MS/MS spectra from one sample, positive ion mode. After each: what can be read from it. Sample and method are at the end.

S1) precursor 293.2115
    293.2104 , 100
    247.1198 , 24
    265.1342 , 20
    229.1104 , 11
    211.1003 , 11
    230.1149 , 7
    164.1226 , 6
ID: Tentative composition C18H29O3+. This ion alone may not settle the call. Observed at 366 s.

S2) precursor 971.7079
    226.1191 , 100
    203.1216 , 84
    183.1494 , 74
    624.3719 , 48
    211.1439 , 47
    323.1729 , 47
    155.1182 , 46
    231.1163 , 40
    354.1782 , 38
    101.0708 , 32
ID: Fragments with one fitting formula: 155.1182 C8H15N2O+, 101.0708 C4H9N2O+. No confident formula. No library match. Observed at 320 s.

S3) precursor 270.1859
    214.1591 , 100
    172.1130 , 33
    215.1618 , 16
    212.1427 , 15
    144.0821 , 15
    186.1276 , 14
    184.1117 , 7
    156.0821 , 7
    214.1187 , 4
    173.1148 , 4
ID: Likely formula C18H23NO ([M+H]+, ion C18H24NO+). Observed at 425 s.
Assigned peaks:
  172.1130 C12H14N+ loss of C6H10O
  184.1117 C13H14N+ loss of C5H10O
  186.1276 C13H16N+ loss of C5H8O
  212.1427 C15H18N+ loss of C3H6O
  214.1591 C15H20N+ loss of C3H4O

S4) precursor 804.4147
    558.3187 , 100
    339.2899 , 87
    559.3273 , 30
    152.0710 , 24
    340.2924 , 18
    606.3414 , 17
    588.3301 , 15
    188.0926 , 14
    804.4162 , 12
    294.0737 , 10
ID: Fragments with one fitting formula: 152.0710 C8H10NO2+. No confident formula. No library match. Observed at 376 s.

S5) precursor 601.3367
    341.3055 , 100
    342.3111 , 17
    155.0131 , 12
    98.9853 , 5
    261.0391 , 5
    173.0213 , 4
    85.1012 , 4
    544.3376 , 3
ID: Likely the lipid LPI 18:0 (C27H53O12P, [M+H]+). Observed at 413 s.
Assigned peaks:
  98.9853 H4O4P+
  261.0391 C13H9O6+
  341.3055 C21H41O3+

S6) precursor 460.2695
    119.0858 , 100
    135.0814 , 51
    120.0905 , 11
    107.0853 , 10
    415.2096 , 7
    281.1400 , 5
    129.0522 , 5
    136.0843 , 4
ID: Fragments with one fitting formula: 135.0814 C9H11O+, 119.0858 C9H11+, 107.0853 C8H11+. No confident formula. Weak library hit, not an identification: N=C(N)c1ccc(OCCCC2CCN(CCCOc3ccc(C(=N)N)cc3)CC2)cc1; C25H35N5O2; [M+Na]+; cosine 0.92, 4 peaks. Observed at 346 s.

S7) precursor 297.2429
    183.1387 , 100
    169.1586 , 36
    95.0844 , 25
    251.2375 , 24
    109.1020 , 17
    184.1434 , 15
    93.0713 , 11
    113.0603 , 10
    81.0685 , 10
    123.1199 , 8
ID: Likely formula C18H32O3 ([M+H]+, ion C18H33O3+). Observed at 423 s.
Assigned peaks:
  109.1020 C8H13+ loss of C10H20O3
  113.0603 C6H9O2+ loss of C12H24O
  169.1586 C11H21O+ loss of C7H12O2
  183.1387 C11H19O2+ loss of C7H14O
  251.2375 C17H31O+ loss of CH2O2

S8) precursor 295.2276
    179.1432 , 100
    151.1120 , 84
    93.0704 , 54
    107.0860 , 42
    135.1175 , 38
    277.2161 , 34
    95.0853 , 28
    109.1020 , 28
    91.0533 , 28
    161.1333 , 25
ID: Likely formula C18H30O3 ([M+H]+, ion C18H31O3+). Observed at 402 s.
Assigned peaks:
  93.0704 C7H9+
  95.0853 C7H11+
  107.0860 C8H11+ loss of C10H20O3
  109.1020 C8H13+ loss of C10H18O3
  135.1175 C10H15+ loss of C8H16O3
  151.1120 C10H15O+ loss of C8H16O2
  161.1333 C12H17+ loss of C6H14O3
  179.1432 C12H19O+ loss of C6H12O2
  277.2161 C18H29O2+ loss of H2O

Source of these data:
Sample origin: Homo sapiens
MS platform: maXis
Study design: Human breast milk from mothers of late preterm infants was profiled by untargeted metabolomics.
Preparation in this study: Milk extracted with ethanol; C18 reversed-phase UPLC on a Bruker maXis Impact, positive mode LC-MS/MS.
Clinical group: healthy
Material: breast milk
Extract: ethanol
Method: C18 RP-UPLC, positive mode, Bruker maXis Impact
